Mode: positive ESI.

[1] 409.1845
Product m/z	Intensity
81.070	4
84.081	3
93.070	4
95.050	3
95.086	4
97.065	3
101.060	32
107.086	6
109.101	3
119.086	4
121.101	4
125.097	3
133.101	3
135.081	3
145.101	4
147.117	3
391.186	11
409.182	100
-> By mass alone: 147.117 C11H15+, 145.101 C11H13+, 135.081 C9H11O+, 125.097 C8H13O+, 121.101 C9H13+, 119.086 C9H11+, 109.101 C8H13+, 107.086 C8H11+, 101.060 C5H9O2+, 97.065 C6H9O+, 95.086 C7H11+, 95.050 C6H7O+, 93.070 C7H9+, 84.081 C5H10N+, 81.070 C6H9+. No confident formula. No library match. It comes off at 7.9 min.

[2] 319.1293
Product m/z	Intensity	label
81.070	5	C6H9+
86.097	12	C5H12N+
93.070	4	C7H9+
95.086	5	C7H11+
101.060	4	C5H9O2+
107.086	5	C8H11+
109.065	5	C7H9O+
112.076	7	C6H10NO+
121.101	4	C9H13+ (C7H6N2O5 lost)
132.045	6	C8H6NO+ (C8H13NO4 lost)
137.060	17	C8H9O2+ (C8H10N2O3 lost)
145.101	4	C11H13+ (C5H6N2O5 lost)
151.100	11	C9H13NO+•
234.040	50	C11H8NO5+ (C5H11N lost)
273.185	4
301.143	6
301.179	7
319.128	100	precursor
-> Ion formula probably C16H19N2O5+. The call may need more than this one scan. It comes off at 8.1 min.

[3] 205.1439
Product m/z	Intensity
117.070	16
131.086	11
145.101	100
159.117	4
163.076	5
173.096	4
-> Likely formula C10H20O4 ([M+H]+, ion C10H21O4+). Much of the strong signal is not assigned to this ion. It comes off at 8.1 min.

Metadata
Source given for the study: environmental samples
Mass spectrometer: Q Exactive
Run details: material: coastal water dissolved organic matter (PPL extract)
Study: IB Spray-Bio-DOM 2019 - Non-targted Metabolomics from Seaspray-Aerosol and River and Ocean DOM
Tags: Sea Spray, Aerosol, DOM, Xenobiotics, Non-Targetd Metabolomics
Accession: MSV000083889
